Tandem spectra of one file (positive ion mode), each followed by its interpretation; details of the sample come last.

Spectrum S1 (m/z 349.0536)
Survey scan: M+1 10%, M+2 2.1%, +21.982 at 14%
90.1667 (rel. 5); 97.0285 (rel. 16) C5H5O2+; 102.5206 (rel. 5); 109.3310 (rel. 5); 118.2782 (rel. 6); 126.5409 (rel. 5); 137.0456 (rel. 100) C5H5N4O+; 228.4219 (rel. 11); 263.8334 (rel. 6)
Call: [M+H]+ of C10H13N4O8P; probably Inosine-5'-monophosphate, O=c1nc[nH]c2c1ncn2C1OC(COP(=O)(O)O)C(O)C1O or a near isomer. RT = 748 s Collision energy 50.
Ranked candidates for C10H13N4O8P [M+H]+: Inosine-5'-monophosphate, O=c1nc[nH]c2c1ncn2C1OC(COP(=O)(O)O)C(O)C1O 15%; Inosine 2'-phosphate, O=c1nc[nH]c2c1ncn2C1OC(CO)C(O)C1OP(=O)(O)O 3%; something else 82%

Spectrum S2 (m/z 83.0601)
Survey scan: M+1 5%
42.0338 (rel. 100) C2H4N+; 49.4914 (rel. 3); 53.3290 (rel. 3); 58.1388 (rel. 3); 75.9469 (rel. 3); 83.0604 (rel. 30) C4H7N2+ precursor
Call: Ion formula C4H7N2+; adduct and structure open. A better scan would help confirm this. RT = 748 s Collision energy 50.

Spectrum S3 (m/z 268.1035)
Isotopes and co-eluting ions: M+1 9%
60.3098 (rel. 8); 66.9527 (rel. 8); 72.4943 (rel. 9); 73.4480 (rel. 9); 77.7984 (rel. 7); 136.0617 (rel. 100) C5H6N5+; 147.1718 (rel. 8); 147.3891 (rel. 8); 188.3404 (rel. 9); 196.6144 (rel. 9)
Call: Ion formula C10H14N5O4+; adduct and structure open. RT = 748 s Collision energy 50.
Ranked candidates for C10H13N5O4 [M+H]+: 2-(hydroxymethyl)-5-(2-imino-1H-purin-9-yl)oxolane-3,4-diol, N=c1nc2c(c[nH]1)ncn2C1OC(CO)C(O)C1O 15%; Adenosine, Nc1ncnc2c1ncn2C1OC(CO)C(O)C1O 6%; 2-(6-aminopurin-9-yl)oxane-3,4,5-triol, Nc1ncnc2c1ncn2C1OCC(O)C(O)C1O 4%; something else 75%

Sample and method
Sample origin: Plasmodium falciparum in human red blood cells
MS platform: Thermo Orbitrap Exploris 240
Strain: PfD7-GFP
Health: infected
Material: red blood cells
Treatment: vehicle (DMSO)
Time: 12 h
This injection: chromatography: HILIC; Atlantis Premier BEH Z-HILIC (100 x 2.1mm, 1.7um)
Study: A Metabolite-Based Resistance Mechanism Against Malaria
